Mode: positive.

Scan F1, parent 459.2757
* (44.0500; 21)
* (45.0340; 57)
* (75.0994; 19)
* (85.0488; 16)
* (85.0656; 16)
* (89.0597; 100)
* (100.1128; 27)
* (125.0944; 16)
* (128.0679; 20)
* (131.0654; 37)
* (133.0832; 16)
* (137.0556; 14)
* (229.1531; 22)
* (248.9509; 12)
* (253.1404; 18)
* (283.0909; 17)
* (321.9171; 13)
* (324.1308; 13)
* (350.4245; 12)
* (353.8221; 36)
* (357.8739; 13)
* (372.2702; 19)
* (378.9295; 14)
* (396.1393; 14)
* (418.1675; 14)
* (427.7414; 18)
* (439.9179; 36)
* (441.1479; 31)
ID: Small ions: 100.1128 C6H14N+, 89.0597 C4H9O2+, 85.0656 C5H9O+, 45.0340 C2H5O+, 44.0500 C2H6N+.

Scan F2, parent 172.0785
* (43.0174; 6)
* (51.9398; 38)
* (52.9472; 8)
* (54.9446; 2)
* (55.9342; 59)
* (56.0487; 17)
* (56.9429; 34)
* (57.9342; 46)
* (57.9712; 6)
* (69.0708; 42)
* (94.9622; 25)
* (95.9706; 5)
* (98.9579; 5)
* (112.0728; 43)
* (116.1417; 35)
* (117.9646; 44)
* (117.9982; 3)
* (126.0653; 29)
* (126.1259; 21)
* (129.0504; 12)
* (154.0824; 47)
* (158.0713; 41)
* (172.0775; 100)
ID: Small ions: 69.0708 C5H9+, 56.0487 C3H6N+, 43.0174 C2H3O+.

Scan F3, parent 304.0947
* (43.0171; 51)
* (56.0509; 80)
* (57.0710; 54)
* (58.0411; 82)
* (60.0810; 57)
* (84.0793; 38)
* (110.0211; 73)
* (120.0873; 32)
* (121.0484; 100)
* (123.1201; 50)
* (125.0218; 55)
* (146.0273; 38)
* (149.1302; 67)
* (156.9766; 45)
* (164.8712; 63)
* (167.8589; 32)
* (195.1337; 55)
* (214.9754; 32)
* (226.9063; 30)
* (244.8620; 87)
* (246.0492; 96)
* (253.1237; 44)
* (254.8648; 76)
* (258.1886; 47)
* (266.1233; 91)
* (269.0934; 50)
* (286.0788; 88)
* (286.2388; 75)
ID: Small ions: 60.0810 C3H10N+, 57.0710 C4H9+, 43.0171 C2H3O+.

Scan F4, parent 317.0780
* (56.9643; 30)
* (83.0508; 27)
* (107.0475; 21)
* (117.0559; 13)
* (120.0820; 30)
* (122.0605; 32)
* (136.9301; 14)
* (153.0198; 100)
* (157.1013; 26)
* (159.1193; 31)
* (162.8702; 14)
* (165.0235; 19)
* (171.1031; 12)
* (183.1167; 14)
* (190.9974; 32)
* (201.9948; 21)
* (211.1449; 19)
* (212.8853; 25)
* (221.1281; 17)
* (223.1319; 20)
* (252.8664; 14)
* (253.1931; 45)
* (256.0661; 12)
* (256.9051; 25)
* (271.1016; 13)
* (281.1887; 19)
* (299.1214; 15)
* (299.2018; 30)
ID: Small ions: 157.1013 C12H13+, 122.0605 C7H8NO+.

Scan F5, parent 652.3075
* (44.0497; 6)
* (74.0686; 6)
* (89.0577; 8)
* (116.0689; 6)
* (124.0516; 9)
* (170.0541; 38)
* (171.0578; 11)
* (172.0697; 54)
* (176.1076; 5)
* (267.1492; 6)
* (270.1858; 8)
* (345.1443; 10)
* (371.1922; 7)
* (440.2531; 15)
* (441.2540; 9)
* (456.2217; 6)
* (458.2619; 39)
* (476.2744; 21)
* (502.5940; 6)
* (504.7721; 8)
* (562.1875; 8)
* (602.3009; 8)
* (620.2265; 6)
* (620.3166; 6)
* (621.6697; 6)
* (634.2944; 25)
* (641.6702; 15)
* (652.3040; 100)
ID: Mass differences fit H2O to 634.2944, C6H8O6 to 476.2744. Small ions: 44.0497 C2H6N+.

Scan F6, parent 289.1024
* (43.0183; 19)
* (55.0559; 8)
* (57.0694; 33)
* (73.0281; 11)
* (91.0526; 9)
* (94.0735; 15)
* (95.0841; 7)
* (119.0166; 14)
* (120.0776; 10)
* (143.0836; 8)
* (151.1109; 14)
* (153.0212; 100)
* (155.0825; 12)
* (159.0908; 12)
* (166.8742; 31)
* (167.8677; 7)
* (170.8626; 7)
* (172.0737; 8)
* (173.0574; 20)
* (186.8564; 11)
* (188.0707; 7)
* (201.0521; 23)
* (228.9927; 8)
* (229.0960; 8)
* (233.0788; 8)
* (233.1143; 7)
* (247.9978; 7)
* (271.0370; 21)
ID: Small ions: 73.0281 C3H5O2+, 57.0694 C4H9+, 43.0183 C2H3O+.

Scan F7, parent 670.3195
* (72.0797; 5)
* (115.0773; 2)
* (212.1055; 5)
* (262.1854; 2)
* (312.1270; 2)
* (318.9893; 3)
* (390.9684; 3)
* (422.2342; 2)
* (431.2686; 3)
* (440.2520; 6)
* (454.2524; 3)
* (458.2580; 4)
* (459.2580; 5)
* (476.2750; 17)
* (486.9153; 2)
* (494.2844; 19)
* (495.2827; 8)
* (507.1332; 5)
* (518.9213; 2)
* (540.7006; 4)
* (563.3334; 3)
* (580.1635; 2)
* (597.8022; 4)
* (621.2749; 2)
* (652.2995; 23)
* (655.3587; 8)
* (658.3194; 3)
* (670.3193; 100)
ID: Mass differences fit C6H8O6 to 494.2844. Small ions: 72.0797 C4H10N+.

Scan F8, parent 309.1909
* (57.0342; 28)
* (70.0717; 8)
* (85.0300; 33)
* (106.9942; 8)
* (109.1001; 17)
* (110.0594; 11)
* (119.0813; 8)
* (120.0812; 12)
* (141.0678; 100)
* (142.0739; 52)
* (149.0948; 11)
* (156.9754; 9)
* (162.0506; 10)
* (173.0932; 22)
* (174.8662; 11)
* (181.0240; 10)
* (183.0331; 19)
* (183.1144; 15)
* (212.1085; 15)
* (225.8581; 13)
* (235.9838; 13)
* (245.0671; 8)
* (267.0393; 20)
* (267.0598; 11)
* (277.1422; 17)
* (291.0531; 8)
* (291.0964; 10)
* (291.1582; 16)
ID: Small ions: 120.0812 C8H10N+, 57.0342 C3H5O+.

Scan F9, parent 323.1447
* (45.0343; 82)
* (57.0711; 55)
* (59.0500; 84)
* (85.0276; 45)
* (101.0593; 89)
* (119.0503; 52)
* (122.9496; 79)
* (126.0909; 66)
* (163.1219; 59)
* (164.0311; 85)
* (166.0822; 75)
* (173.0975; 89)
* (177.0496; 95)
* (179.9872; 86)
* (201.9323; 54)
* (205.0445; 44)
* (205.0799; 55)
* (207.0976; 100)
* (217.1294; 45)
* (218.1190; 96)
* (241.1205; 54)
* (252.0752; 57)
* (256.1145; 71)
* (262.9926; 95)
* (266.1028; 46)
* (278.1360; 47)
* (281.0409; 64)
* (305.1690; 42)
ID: Small ions: 59.0500 C3H7O+, 45.0343 C2H5O+.

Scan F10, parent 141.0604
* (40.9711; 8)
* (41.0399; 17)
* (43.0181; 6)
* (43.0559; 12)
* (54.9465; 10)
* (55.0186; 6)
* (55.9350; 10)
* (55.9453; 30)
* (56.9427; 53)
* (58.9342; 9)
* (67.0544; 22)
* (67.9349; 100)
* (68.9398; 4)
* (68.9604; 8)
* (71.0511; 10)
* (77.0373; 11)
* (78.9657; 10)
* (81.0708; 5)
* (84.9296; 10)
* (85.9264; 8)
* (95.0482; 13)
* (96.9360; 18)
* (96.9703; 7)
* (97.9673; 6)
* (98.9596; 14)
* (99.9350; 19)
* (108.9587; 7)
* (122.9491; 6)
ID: Small ions: 81.0708 C6H9+, 67.0544 C5H7+.

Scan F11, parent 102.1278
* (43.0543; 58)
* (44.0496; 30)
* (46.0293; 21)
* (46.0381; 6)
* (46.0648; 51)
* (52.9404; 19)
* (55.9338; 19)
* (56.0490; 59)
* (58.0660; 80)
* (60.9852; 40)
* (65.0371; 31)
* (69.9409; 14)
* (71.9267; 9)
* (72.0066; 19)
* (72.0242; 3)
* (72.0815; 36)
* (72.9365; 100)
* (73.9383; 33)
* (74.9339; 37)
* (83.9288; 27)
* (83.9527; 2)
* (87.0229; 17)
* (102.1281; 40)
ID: Ion formula C6H16N+; adduct and structure open.

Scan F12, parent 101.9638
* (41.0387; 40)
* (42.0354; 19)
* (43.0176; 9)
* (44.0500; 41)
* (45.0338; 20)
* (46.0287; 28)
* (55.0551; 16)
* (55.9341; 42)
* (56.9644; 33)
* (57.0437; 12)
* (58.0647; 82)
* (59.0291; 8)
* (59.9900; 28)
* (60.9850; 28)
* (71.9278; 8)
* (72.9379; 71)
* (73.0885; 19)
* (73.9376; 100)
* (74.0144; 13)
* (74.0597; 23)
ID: No annotation.

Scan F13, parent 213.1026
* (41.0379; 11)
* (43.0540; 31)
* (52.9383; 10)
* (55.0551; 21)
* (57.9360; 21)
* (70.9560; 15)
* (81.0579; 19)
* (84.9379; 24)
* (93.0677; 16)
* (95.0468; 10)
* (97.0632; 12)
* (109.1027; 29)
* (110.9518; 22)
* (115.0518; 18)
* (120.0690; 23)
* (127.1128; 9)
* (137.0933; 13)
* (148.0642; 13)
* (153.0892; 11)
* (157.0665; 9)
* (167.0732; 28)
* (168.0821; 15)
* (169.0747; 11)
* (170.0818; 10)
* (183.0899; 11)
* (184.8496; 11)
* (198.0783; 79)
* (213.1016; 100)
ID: Likely formula C13H12N2O ([M+H]+, ion C13H13N2O+).

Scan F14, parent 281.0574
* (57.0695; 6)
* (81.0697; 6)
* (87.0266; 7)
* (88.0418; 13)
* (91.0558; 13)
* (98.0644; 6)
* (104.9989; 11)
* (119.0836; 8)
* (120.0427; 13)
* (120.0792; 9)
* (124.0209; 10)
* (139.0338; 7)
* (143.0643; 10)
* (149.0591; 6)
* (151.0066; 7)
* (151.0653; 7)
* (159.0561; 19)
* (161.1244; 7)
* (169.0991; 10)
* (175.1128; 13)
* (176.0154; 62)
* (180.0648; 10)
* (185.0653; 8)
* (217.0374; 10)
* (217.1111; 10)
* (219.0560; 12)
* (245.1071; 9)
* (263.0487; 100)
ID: Small ions: 81.0697 C6H9+, 57.0695 C4H9+.

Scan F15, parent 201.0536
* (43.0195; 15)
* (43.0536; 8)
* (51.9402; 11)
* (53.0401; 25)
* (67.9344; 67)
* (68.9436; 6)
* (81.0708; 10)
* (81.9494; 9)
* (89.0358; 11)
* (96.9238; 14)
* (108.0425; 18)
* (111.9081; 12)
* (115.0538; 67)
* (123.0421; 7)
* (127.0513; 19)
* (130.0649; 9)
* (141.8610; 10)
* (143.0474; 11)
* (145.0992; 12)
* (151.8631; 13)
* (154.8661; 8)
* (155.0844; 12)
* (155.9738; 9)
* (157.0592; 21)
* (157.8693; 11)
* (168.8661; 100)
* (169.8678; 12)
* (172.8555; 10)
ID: Ion formula probably C12H9O3+. The call may need more than this one scan. Much of the strong signal is not assigned to this ion.

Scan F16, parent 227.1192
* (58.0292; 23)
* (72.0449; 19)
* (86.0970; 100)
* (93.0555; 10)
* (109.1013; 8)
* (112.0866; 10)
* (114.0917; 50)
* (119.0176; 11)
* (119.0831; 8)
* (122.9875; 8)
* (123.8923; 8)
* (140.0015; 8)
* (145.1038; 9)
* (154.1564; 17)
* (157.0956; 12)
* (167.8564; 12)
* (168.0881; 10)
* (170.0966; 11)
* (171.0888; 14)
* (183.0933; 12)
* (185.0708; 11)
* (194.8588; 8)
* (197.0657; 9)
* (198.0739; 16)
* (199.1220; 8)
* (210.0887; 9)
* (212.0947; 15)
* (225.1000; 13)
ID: Ranked ion formulas (unconfirmed): C14H15N2O+, score 0.82. If right, neutral C14H14N2O, [M+H]+. Under C14H15N2O+: peaks explained: 199.1220 C13H15N2+, 185.0708 C11H9N2O+, 170.0966 C12H12N+, 72.0449 C3H6NO+, 58.0292 C2H4NO+. Mass differences fit C3H6 to 185.0708.

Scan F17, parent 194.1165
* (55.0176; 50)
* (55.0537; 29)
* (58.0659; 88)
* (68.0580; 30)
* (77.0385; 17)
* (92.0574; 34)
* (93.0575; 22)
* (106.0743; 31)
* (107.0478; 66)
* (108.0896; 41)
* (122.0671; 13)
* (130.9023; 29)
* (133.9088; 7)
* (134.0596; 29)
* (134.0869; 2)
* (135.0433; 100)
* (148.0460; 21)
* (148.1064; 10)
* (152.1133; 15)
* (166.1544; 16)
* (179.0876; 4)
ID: Likely formula C11H15NO2 ([M+H]+, ion C11H16NO2+).
Peaks: m/z 135.0433 C8H7O2+ (loss of C3H9N); m/z 134.0596 C8H8NO+ (loss of C3H8O); m/z 107.0478 C7H7O+ (loss of C4H9NO); m/z 93.0575 C6H7N+•; m/z 77.0385 C6H5+ (loss of C5H11NO2); m/z 58.0659 C3H8N+ (loss of C8H8O2); m/z 55.0537 C4H7+ (loss of C7H9NO2); m/z 55.0176 C3H3O+ (loss of C8H13NO)

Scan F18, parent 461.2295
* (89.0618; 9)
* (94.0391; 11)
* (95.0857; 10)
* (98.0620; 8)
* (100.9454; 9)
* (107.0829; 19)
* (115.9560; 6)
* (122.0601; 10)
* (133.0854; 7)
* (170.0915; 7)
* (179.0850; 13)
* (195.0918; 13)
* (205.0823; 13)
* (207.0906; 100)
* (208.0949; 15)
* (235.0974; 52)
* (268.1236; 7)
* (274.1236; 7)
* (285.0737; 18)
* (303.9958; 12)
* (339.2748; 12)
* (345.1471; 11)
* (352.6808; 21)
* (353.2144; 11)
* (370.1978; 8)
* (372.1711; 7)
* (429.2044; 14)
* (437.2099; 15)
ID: Ion formula probably C25H29N6O3+.
Peaks: m/z 429.2044 C24H25N6O2+ (loss of CH4O); m/z 372.1711 C23H22N3O2+ (loss of C2H7N3O); m/z 285.0737 C12H9N6O3+ (loss of C13H20); m/z 274.1236 C19H16NO+ (loss of C6H13N5O2); m/z 235.0974 C14H11N4+; m/z 207.0906 C14H11N2+; m/z 205.0823 C8H9N6O+; m/z 195.0918 C13H11N2+; m/z 179.0850 C14H11+; m/z 170.0915 C7H12N3O2+; m/z 122.0601 C7H8NO+; m/z 95.0857 C7H11+; m/z 94.0391 C4H4N3+
Structure candidates for C25H28N6O3 [M+H]+, most likely first: 23% CCCc1nc(C(C)(C)O)c(C(=O)OC)n1Cc1ccc(-c2ccccc2-c2nn[nH]n2)cc1; 4% CCCCc1nc(C(C)(C)O)c(C(=O)O)n1Cc1ccc(-c2ccccc2-c2nn[nH]n2)cc1; 73% other

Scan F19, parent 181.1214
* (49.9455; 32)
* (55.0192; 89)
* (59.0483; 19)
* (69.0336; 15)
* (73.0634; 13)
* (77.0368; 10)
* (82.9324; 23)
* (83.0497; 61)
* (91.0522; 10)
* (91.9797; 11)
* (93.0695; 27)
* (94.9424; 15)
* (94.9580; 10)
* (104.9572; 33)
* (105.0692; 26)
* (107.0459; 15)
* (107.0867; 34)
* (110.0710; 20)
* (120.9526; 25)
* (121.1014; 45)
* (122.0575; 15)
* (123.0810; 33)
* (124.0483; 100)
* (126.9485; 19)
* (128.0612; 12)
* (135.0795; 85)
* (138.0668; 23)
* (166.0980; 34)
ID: Ion formula probably C11H17O2+.

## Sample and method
Sample origin: Homo sapiens
Instrument: 6545 Q-TOF LC/MS
Project: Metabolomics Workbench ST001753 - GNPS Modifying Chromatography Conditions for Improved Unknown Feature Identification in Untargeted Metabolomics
